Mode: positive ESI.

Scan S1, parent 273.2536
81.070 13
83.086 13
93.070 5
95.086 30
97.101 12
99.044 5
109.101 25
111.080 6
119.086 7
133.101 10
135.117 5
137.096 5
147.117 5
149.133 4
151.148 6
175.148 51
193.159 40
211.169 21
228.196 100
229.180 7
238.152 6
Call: Losses from the precursor: C2H7N to 228.196. Small ions: 151.148 C11H19+, 109.101 C8H13+, 97.101 C7H13+, 95.086 C7H11+, 83.086 C6H11+, 81.070 C6H9+. Candidate ion formulas, none certain: C15H33N2O2+ (66% of fragment height). Retention time: 8.3 min.

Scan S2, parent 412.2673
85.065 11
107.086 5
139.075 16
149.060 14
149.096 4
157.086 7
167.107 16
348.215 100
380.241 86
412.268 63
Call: Ion formula probably C20H39NNaO6+. This ion alone may not settle the call. Retention time: 8.3 min.
Assigned peaks: 412.268 C20H39NNaO6+ precursor; 380.241 C19H35NNaO5+ loss of CH4O; 167.107 C10H15O2+; 157.086 C8H13O3+; 149.096 C10H13O+; 149.060 C9H9O2+; 139.075 C8H11O2+; 107.086 C8H11+; 85.065 C5H9O+

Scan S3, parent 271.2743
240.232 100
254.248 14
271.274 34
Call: Tentatively N-[3-(methylamino)propyl]dodecanamide, CCCCCCCCCCCC(=O)NCCCNC or a related isomer (C16H34N2O, [M+H]+). Retention time: 8.4 min.
Chance of each structure for C16H34N2O [M+H]+: N-[3-(methylamino)propyl]dodecanamide, CCCCCCCCCCCC(=O)NCCCNC 0.66; none of these 0.34
Assigned peaks: 271.274 C16H35N2O+ precursor; 254.248 C16H32NO+ loss of NH3; 240.232 C15H30NO+ loss of CH5N

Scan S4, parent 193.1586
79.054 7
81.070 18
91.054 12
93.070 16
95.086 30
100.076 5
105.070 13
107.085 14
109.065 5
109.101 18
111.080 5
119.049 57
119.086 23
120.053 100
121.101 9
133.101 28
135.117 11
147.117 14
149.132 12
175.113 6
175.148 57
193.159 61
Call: Ion formula C13H21O+; adduct and structure open. May be an in-source fragment. Retention time: 8.4 min.
Assigned peaks: 193.159 C13H21O+ precursor; 175.148 C13H19+ loss of H2O; 149.132 C11H17+ loss of C2H4O; 147.117 C11H15+ loss of C2H6O; 135.117 C10H15+ loss of C3H6O; 133.101 C10H13+ loss of C3H8O; 121.101 C9H13+ loss of C4H8O; 119.086 C9H11+ loss of C4H10O; 111.080 C7H11O+ loss of C6H10; 109.101 C8H13+ loss of C5H8O; 109.065 C7H9O+ loss of C6H12; 107.085 C8H11+ loss of C5H10O; 105.070 C8H9+ loss of C5H12O; 95.086 C7H11+ loss of C6H10O; 93.070 C7H9+; 91.054 C7H7+; 81.070 C6H9+; 79.054 C6H7+

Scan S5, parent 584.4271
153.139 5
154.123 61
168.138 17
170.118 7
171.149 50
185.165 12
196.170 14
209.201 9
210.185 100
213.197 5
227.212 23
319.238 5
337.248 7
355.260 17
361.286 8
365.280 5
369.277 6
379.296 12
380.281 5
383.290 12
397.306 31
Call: Ion formula probably C31H58N3O7+. This ion alone may not settle the call. Retention time: 8.4 min.
Assigned peaks: 397.306 C22H41N2O4+; 383.290 C21H39N2O4+; 380.281 C22H38NO4+; 379.296 C22H39N2O3+; 365.280 C21H37N2O3+; 361.286 C22H37N2O2+; 355.260 C19H35N2O4+; 337.248 C19H33N2O3+; 319.238 C19H31N2O2+; 227.212 C13H27N2O+; 213.197 C12H25N2O+; 210.185 C13H24NO+; 209.201 C13H25N2+; 196.170 C12H22NO+; 185.165 C10H21N2O+; 171.149 C9H19N2O+; 170.118 C9H16NO2+; 168.138 C10H18NO+; 154.123 C9H16NO+; 153.139 C9H17N2+

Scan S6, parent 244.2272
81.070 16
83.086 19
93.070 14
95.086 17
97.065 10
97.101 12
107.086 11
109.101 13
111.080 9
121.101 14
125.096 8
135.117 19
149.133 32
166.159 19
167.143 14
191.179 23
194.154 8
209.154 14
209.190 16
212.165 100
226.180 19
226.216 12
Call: Ion formula C14H30NO2+; adduct and structure open. Retention time: 8.4 min.
Assigned peaks: 226.216 C14H28NO+ loss of H2O; 209.190 C14H25O+ loss of H2O + NH3; 191.179 C14H23+ loss of 2 H2O + NH3; 167.143 C11H19O+ loss of C3H11NO; 166.159 C11H20N+ loss of C3H10O2; 149.133 C11H17+ loss of C3H13NO2; 125.096 C8H13O+; 121.101 C9H13+; 111.080 C7H11O+; 109.101 C8H13+; 107.086 C8H11+; 97.101 C7H13+; 97.065 C6H9O+; 95.086 C7H11+; 93.070 C7H9+; 83.086 C6H11+; 81.070 C6H9+

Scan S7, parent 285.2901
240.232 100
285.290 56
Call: [M+H]+ of C17H36N2O; probably N-[3-(Dimethylamino)propyl]dodecanamide, CCCCCCCCCCCC(=O)NCCCN(C)C or a near isomer. Class: Fatty Acyls. Retention time: 8.4 min.
Chance of each structure for C17H36N2O [M+H]+: N-[3-(Dimethylamino)propyl]dodecanamide, CCCCCCCCCCCC(=O)NCCCN(C)C 0.89; none of these 0.11
Assigned peaks: 285.290 C17H37N2O+ precursor; 240.232 C15H30NO+ loss of C2H7N

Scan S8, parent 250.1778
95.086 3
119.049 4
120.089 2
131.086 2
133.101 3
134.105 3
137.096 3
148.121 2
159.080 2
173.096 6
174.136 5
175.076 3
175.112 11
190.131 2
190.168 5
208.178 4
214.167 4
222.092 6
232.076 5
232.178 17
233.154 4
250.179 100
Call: Ion formula C13H25NNaO2+; adduct and structure open. This ion alone may not settle the call. Retention time: 8.5 min.

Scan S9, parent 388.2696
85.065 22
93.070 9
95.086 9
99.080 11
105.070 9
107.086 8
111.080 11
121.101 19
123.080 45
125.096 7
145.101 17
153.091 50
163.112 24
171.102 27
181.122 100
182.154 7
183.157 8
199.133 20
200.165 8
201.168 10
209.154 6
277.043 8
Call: Ion C20H38NO6+, likely [M+NH4]+ of C20H34O6; structure open. Retention time: 8.5 min.
Assigned peaks: 209.154 C13H21O2+; 200.165 C11H22NO2+; 199.133 C11H19O3+; 182.154 C11H20NO+; 181.122 C11H17O2+; 171.102 C9H15O3+; 163.112 C11H15O+; 153.091 C9H13O2+; 145.101 C11H13+; 125.096 C8H13O+; 123.080 C8H11O+; 121.101 C9H13+; 111.080 C7H11O+; 107.086 C8H11+; 105.070 C8H9+; 99.080 C6H11O+; 95.086 C7H11+; 93.070 C7H9+; 85.065 C5H9O+

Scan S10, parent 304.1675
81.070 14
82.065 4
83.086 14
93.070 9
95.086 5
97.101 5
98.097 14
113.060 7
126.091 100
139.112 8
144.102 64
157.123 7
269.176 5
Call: Small ions: 157.123 C9H17O2+, 144.102 C7H14NO2+, 139.112 C9H15O+, 126.091 C7H12NO+, 113.060 C6H9O2+, 98.097 C6H12N+, 93.070 C7H9+, 83.086 C6H11+, 81.070 C6H9+. Candidate ion formulas, none certain: C14H27NO4P+ (96% of fragment height). Retention time: 8.5 min.

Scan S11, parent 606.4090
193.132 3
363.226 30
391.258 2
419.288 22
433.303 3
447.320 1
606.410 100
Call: Ion formula probably C31H57N3NaO7+. Retention time: 8.5 min.
Assigned peaks: 606.410 C31H57N3NaO7+ precursor; 447.320 C24H44N2NaO4+; 433.303 C23H42N2NaO4+; 419.288 C22H40N2NaO4+; 391.258 C20H36N2NaO4+; 363.226 C18H32N2NaO4+; 193.132 C9H18N2NaO+

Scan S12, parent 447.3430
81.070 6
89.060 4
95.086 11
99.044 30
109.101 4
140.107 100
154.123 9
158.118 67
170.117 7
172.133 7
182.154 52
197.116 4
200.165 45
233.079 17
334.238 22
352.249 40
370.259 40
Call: Ion formula probably C23H47N2O6+. Retention time: 8.6 min.
Assigned peaks: 370.259 C20H36NO5+ loss of C3H11NO; 352.249 C20H34NO4+ loss of C3H13NO2; 334.238 C20H32NO3+; 200.165 C11H22NO2+; 182.154 C11H20NO+; 172.133 C9H18NO2+; 170.117 C9H16NO2+; 158.118 C8H16NO2+; 154.123 C9H16NO+; 140.107 C8H14NO+; 109.101 C8H13+; 99.044 C5H7O2+; 95.086 C7H11+; 81.070 C6H9+

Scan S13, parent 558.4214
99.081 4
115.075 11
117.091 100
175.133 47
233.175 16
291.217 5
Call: Tentatively PPG (9), CC(O)COC(C)COC(C)COC(C)COC(C)COC(C)COC(C)COC(C)COC(C)CO (C27H56O10, [M+NH4]+). Class: Organooxygen compounds. Retention time: 8.6 min.
Chance of each structure for C27H56O10 [M+NH4]+: PPG (9), CC(O)COC(C)COC(C)COC(C)COC(C)COC(C)COC(C)COC(C)COC(C)CO 0.67; none of these 0.33
Assigned peaks: 291.217 C15H31O5+; 233.175 C12H25O4+; 175.133 C9H19O3+; 117.091 C6H13O2+; 115.075 C6H11O2+; 99.081 C6H11O+

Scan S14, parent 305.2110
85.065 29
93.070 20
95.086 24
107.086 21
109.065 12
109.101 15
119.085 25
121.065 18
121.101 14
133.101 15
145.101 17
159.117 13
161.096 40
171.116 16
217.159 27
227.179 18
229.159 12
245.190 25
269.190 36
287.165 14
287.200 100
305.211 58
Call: Ion C19H29O3+, likely [M+H]+ of C19H28O3; structure open. Retention time: 8.6 min.
Assigned peaks: 305.211 C19H29O3+ precursor; 287.200 C19H27O2+ loss of H2O; 269.190 C19H25O+ loss of 2 H2O; 245.190 C17H25O+ loss of C2H4O2; 229.159 C16H21O+ loss of C3H8O2; 227.179 C17H23+ loss of C2H6O3; 217.159 C15H21O+ loss of C4H8O2; 171.116 C13H15+; 161.096 C11H13O+; 159.117 C12H15+; 145.101 C11H13+; 133.101 C10H13+; 121.101 C9H13+; 121.065 C8H9O+; 119.085 C9H11+; 109.101 C8H13+; 109.065 C7H9O+; 107.086 C8H11+; 95.086 C7H11+; 93.070 C7H9+; 85.065 C5H9O+

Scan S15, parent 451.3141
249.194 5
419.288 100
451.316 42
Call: Ion formula probably C23H44N2NaO5+. Retention time: 8.6 min.
Assigned peaks: 451.316 C23H44N2NaO5+ precursor; 419.288 C22H40N2NaO4+ loss of CH4O; 249.194 C13H26N2NaO+

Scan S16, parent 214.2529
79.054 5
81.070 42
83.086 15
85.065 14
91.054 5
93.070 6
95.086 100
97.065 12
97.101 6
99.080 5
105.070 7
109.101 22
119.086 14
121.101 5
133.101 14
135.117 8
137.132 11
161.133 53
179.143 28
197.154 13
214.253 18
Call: Ion formula probably C14H32N+. Retention time: 8.7 min.

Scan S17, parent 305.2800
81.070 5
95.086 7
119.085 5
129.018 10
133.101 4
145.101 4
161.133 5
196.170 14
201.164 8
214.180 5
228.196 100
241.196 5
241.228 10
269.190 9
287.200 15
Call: Ion formula probably C16H37N2O3+. This ion alone may not settle the call. Retention time: 8.7 min.
Assigned peaks: 241.228 C14H29N2O+ loss of C2H8O2; 228.196 C13H26NO2+ loss of C3H11NO; 161.133 C12H17+; 145.101 C11H13+; 133.101 C10H13+; 119.085 C9H11+; 95.086 C7H11+; 81.070 C6H9+

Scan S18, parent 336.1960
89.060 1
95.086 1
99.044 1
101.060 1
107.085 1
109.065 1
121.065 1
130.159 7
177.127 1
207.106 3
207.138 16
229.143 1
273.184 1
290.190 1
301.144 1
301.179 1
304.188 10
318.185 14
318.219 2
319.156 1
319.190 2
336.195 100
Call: Ion C22H26NO2+, likely [M+H]+ of C22H25NO2; structure open. Retention time: 8.7 min.
Chance of each structure for C22H25NO2 [M+H]+: CCCCCC(O)c1cccc(OCc2ccc3ccccc3n2)c1 0.09; 9-carbazol-9-yl-2-methylidenenonanoic acid, C=C(CCCCCCCn1c2ccccc2c2ccccc21)C(=O)O 0.03; none of these 0.88
Assigned peaks: 336.195 C22H26NO2+ precursor; 318.185 C22H24NO+ loss of H2O; 290.190 C21H24N+ loss of CH2O2; 207.138 C13H19O2+; 177.127 C12H17O+; 121.065 C8H9O+; 109.065 C7H9O+; 107.085 C8H11+; 101.060 C5H9O2+; 99.044 C5H7O2+; 95.086 C7H11+

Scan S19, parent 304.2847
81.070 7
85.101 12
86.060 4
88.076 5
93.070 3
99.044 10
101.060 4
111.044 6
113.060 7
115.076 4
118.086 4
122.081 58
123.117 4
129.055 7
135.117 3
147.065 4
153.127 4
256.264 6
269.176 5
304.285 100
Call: Ion formula probably C17H38NO3+. Retention time: 8.7 min.
Chance of each structure for C17H37NO3 [M+H]+: N,N-bis(2-hydroxyethyl)tridecan-1-amine oxide, CCCCCCCCCCCCC[N+]([O-])(CCO)CCO 0.20; none of these 0.80
Assigned peaks: 304.285 C17H38NO3+ precursor; 256.264 C16H34NO+ loss of CH4O2; 153.127 C10H17O+; 135.117 C10H15+; 123.117 C9H15+; 122.081 C4H12NO3+; 118.086 C5H12NO2+; 115.076 C6H11O2+; 113.060 C6H9O2+; 101.060 C5H9O2+; 99.044 C5H7O2+; 93.070 C7H9+; 88.076 C4H10NO+; 86.060 C4H8NO+; 85.101 C6H13+; 81.070 C6H9+

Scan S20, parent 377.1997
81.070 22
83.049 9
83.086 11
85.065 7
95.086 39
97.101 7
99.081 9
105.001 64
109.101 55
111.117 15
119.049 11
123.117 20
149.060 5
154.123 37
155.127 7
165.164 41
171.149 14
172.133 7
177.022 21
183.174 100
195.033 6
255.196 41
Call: Small ions: 172.133 C9H18NO2+, 171.149 C9H19N2O+, 165.164 C12H21+, 154.123 C9H16NO+, 123.117 C9H15+, 111.117 C8H15+, 109.101 C8H13+, 99.081 C6H11O+, 97.101 C7H13+, 95.086 C7H11+, 85.065 C5H9O+, 83.086 C6H11+, 83.049 C5H7O+, 81.070 C6H9+. Retention time: 8.8 min.

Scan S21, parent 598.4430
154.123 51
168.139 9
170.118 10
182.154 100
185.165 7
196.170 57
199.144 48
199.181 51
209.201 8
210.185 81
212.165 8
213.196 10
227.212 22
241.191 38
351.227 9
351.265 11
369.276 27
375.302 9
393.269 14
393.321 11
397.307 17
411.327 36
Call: Small ions: 168.139 C10H18NO+, 154.123 C9H16NO+. Candidate ion formulas, none certain: C32H60N3O7+ (84% of fragment height). Retention time: 8.8 min.

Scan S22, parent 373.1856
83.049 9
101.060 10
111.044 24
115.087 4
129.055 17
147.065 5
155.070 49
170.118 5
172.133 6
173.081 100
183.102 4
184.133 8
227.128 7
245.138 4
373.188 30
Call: Ion C18H29O8+, likely [M+H]+ of C18H28O8; structure open. Retention time: 8.9 min.
Chance of each structure for C18H28O8 [M+H]+: O=C1CCCCC(=O)OCCOC(=O)CCCCC(=O)OCCCCO1 (in silico) 0.12; O=C1CCCCC(=O)OCCCCOC(=O)CCC(=O)OCCCCO1 (in silico) 0.03; none of these 0.85
Assigned peaks: 373.188 C18H29O8+ precursor; 245.138 C12H21O5+; 227.128 C12H19O4+; 183.102 C10H15O3+; 173.081 C8H13O4+; 155.070 C8H11O3+; 147.065 C6H11O4+; 129.055 C6H9O3+; 111.044 C6H7O2+; 101.060 C5H9O2+; 83.049 C5H7O+

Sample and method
Source given for the study: environmental samples
Acquired on: Q Exactive
Study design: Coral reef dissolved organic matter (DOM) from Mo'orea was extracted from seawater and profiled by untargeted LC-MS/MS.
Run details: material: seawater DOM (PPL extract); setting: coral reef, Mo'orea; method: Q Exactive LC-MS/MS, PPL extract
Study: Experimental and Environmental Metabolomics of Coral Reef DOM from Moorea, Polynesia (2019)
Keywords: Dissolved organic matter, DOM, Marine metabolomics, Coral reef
